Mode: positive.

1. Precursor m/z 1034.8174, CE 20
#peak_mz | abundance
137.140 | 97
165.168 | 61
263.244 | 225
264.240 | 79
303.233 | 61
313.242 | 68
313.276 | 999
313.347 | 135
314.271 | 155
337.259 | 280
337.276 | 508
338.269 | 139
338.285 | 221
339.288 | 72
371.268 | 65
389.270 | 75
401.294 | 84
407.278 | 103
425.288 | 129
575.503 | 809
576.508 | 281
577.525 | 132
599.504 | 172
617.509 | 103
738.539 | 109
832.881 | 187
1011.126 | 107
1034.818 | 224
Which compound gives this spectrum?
Ion formula probably C61H112NO11+. This ion alone may not settle the call. RT 412 s.
Peak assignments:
  1034.818: precursor
  599.504: C39H67O4+
  577.525: C40H67NO+•
  575.503: C37H67O4+
  425.288: C24H41O6+
  407.278: C24H39O5+
  389.270: C24H37O4+
  338.285: C24H36N+
  338.269: C20H36NO3+
  337.276: C24H35N+•
  337.259: C17H37O6+
  313.347: C21H45O+
  313.276: C19H37O3+
  303.233: C20H31O2+

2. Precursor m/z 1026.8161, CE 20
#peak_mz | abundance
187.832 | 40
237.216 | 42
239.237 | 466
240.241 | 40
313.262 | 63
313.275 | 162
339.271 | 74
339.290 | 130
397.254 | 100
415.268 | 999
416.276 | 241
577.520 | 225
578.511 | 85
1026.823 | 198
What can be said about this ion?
Ion formula probably C59H112NO12+. RT 402 s.
Ranked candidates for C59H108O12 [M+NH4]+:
  CCCCCCCCC=CCCCCCCCC(=O)OCC(COC1OC(C(=O)O)C(O)C(O)C1OC(=O)CCCCCCCCCCCCCCC)OC(=O)CCCCCCCCCCCCCCC: 48%
  not listed: 52%
Peak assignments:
  1026.823: precursor
  578.511: C36H68NO4+
  577.520: C37H69O4+
  415.268: C22H39O7+
  397.254: C29H33O+
  339.290: C21H39O3+
  313.275: C19H37O3+
  239.237: C16H31O+

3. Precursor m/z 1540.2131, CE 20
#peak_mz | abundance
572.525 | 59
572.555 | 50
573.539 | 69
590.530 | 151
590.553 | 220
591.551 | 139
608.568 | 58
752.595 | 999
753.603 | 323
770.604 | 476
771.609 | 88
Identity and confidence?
Composition C88H167N2O18+; not identified further. This ion alone may not settle the call. Some main peaks are unassigned, so the spectrum may be mixed. RT 272 s.

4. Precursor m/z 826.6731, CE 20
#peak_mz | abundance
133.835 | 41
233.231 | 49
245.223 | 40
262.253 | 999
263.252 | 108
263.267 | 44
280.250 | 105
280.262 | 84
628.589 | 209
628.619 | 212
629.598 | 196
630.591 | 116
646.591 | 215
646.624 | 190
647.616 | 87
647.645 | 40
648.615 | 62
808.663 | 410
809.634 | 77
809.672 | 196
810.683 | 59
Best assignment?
Likely the lipid HexCer 42:2;O3 (C48H91NO9, [M+H]+). RT 395 s.
Peak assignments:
  809.672: C48H91NO8+•
  808.663: C48H90NO8+ (loss of H2O)
  647.616: C46H79O+
  646.591: C45H76NO+
  630.591: C42H78O3+•
  628.619: C43H80O2+•
  628.589: C38H78NO5+
  280.262: C18H34NO+
  262.253: C18H32N+

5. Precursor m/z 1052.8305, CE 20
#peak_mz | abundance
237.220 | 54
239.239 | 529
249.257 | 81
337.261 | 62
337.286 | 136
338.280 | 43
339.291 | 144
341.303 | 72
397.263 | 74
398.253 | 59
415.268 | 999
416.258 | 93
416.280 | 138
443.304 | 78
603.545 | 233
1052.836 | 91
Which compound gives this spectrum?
Ion formula probably C61H114NO12+. A better scan would help confirm this. RT 407 s.
Peak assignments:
  1052.836: precursor
  416.280: C25H38NO4+
  416.258: C28H34NO2+
  415.268: C22H39O7+
  398.253: C21H36NO6+
  341.303: C21H41O3+
  339.291: C21H39O3+
  249.257: C18H33+

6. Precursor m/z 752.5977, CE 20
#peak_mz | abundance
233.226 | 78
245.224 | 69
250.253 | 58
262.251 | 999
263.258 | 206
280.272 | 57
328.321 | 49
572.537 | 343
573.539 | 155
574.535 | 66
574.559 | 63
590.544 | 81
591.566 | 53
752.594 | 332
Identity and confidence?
Composition C44H82NO8+; not identified further. RT 272 s.

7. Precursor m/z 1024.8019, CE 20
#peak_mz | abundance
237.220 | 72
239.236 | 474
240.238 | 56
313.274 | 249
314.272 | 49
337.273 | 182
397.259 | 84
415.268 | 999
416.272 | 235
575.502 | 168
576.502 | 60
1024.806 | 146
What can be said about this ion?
[M+NH4]+ of C59H106O12; a weak lead is CCCCCC=CCC=CCCCCCCCC(=O)OCC(COC1OC(C(=O)O)C(O)C(O)C1OC(=O)CCCCCCCCCCCCCCC)OC(=O)CCCCCCCCCCCCCCC or something close to it. Class: Organooxygen compounds. RT 384 s.
Ranked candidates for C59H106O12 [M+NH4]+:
  CCCCCC=CCC=CCCCCCCCC(=O)OCC(COC1OC(C(=O)O)C(O)C(O)C1OC(=O)CCCCCCCCCCCCCCC)OC(=O)CCCCCCCCCCCCCCC: 51%
  CCCCCC=CCC=CCCCCCCCC(=O)OC(COC(=O)CCCCCCCCCCCCCCC)COC1OC(C(=O)O)C(O)C(O)C1OC(=O)CCCCCCCCCCCCCCC (in silico): 3%
  not listed: 46%
Peak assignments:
  1024.806: precursor
  576.502: C36H66NO4+
  575.502: C37H67O4+
  415.268: C22H39O7+
  397.259: C22H37O6+
  337.273: C21H37O3+
  313.274: C19H37O3+
  239.236: C16H31O+
  237.220: C16H29O+

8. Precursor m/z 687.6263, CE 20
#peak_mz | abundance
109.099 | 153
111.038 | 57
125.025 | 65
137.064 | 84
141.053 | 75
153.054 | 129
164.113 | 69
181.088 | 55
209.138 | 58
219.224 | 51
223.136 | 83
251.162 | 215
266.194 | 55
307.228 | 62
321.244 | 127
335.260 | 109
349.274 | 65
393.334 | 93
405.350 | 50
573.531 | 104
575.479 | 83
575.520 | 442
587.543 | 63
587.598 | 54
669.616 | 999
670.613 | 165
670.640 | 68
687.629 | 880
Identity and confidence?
Ion formula probably C45H83O4+. Class: Glycerolipids. RT 432 s.
Peak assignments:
  687.629: precursor
  669.616: C45H81O3+ (loss of H2O)
  587.543: C39H71O3+
  349.274: C22H37O3+
  321.244: C20H33O3+
  307.228: C19H31O3+
  153.054: C8H9O3+

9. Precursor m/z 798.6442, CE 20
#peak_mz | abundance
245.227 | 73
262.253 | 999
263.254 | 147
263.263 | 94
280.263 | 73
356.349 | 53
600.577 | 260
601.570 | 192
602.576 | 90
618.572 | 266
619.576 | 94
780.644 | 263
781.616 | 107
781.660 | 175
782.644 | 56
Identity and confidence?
A weak lead: HexCer 40:2;O3, C46H87NO9, [M+H]+. RT 369 s.
Peak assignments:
  781.616: C46H85O9+ (loss of NH3)
  618.572: C44H74O+•
  601.570: C44H73+
  280.263: C18H34NO+
  262.253: C18H32N+
  245.227: C18H29+

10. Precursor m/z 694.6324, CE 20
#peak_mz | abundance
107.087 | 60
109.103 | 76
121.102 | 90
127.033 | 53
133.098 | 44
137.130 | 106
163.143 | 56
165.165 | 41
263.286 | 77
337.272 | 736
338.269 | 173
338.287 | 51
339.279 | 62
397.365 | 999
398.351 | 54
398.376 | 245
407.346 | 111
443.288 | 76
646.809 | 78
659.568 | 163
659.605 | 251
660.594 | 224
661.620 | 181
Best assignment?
Composition C43H84NO5+; not identified further. RT 393 s.

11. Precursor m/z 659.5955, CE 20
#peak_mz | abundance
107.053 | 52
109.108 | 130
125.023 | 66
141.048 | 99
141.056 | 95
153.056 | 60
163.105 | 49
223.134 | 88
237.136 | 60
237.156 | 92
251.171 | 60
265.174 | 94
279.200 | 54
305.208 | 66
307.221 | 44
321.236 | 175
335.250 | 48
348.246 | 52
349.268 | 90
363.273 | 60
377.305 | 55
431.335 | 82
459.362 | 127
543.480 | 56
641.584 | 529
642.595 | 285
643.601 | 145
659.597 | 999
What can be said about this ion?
Ion formula probably C43H79O4+. RT 404 s.

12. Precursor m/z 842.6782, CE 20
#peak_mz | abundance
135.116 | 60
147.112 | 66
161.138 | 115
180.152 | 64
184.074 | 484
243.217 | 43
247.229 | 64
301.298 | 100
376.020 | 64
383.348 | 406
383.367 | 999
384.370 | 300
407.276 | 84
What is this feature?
Fragments with one fitting formula: 147.112 C6H15N2O2+, 135.116 C10H15+. No formula scored well. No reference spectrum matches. RT 348 s.

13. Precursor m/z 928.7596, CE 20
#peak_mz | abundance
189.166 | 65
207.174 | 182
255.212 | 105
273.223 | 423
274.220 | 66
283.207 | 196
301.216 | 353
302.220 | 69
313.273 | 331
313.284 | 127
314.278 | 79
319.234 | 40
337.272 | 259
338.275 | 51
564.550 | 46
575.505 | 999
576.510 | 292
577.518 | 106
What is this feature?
Ion formula probably C57H102NO8+. RT 384 s.
Peak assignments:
  577.518: C37H69O4+
  575.505: C37H67O4+
  564.550: C40H70N+
  313.273: C19H37O3+
  301.216: C20H29O2+
  283.207: C20H27O+
  207.174: C14H23O+

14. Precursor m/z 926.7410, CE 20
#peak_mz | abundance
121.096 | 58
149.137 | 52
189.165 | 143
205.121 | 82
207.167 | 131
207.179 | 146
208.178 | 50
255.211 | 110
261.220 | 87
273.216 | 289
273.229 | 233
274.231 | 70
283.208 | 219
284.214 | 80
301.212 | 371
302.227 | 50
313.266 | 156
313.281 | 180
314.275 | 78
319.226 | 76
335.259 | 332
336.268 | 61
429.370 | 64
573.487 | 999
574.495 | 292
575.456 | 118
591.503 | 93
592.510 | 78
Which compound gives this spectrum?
Ion formula probably C57H100NO8+. A better scan would help confirm this. RT 367 s.
Peak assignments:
  592.510: C40H66NO2+
  575.456: C35H61NO5+•
  574.495: C37H66O4+•
  573.487: C37H65O4+
  336.268: C24H34N+
  335.259: C21H35O3+
  319.226: C20H31O3+
  261.220: C18H29O+
  255.211: C19H27+

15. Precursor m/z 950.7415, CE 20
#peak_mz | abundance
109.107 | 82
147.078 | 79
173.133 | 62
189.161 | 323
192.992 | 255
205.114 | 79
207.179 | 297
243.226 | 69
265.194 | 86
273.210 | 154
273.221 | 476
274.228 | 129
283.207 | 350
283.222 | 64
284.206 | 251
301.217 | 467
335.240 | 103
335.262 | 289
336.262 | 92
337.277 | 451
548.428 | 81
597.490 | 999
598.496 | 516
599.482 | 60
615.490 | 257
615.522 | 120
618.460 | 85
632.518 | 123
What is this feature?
Ion formula probably C59H100NO8+. RT 351 s.
Peak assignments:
  632.518: C43H68O3+•
  599.482: C42H63O2+
  597.490: C39H65O4+
  337.277: C24H35N+•
  335.262: C24H33N+•
  301.217: C20H29O2+
  283.207: C20H27O+
  274.228: C19H30O+•
  273.221: C19H29O+
  273.210: C18H27NO+•
  265.194: C20H25+
  173.133: C13H17+

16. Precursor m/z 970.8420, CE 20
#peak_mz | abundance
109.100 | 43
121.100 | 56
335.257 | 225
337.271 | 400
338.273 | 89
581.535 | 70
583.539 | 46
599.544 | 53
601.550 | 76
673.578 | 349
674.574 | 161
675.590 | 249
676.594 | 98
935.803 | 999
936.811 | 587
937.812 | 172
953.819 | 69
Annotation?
Ion formula probably C61H112NO7+. RT 456 s.
Peak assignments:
  953.819: C61H109O7+ (loss of NH3)
  936.811: C61H108O6+•
  935.803: C61H107O6+ (loss of H2O + NH3)
  675.590: C43H79O5+
  674.574: C42H76NO5+
  673.578: C43H77O5+
  335.257: C21H35O3+

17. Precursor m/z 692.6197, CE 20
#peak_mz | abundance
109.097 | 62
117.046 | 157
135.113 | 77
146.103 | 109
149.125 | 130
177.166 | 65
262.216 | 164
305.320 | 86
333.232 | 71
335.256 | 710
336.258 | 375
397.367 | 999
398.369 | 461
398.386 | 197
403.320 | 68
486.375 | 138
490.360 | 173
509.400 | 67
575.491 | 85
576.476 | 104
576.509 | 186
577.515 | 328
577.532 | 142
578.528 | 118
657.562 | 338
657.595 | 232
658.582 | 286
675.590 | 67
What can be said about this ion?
Fragments with one fitting formula: 135.113 C5H15N2O2+. No formula scored well. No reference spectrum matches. RT 376 s.

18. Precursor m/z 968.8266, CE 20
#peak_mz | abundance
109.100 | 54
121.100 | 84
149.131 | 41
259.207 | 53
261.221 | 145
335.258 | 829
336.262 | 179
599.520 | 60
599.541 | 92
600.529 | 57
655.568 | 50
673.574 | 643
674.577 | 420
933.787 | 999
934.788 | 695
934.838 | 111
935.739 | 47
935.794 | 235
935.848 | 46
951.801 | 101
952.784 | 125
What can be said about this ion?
Ion formula probably C61H110NO7+. RT 442 s.
Peak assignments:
  951.801: C61H107O7+ (loss of NH3)
  935.794: C60H105NO6+•
  934.788: C60H104NO6+ (loss of CH6O)
  933.787: C61H105O6+ (loss of H2O + NH3)
  673.574: C43H77O5+
  655.568: C43H75O4+
  599.541: C40H71O3+
  335.258: C21H35O3+
  261.221: C18H29O+
  259.207: C18H27O+
  109.100: C8H13+

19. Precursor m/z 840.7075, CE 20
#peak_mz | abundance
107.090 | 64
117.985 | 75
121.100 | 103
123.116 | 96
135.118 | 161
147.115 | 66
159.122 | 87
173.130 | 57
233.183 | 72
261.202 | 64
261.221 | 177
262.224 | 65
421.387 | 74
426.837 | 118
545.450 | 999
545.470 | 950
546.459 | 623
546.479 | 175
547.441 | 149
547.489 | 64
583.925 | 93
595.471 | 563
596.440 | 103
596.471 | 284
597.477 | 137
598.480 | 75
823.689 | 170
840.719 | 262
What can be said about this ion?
Composition C53H94NO6+; not identified further. A better scan would help confirm this. RT 436 s.

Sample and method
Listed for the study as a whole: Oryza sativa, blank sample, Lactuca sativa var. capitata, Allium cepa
Instrument: Waters Xevo G2 Q-Tof
Sample: organism: Zingiber mioga; tissue: spike inflorescence
Data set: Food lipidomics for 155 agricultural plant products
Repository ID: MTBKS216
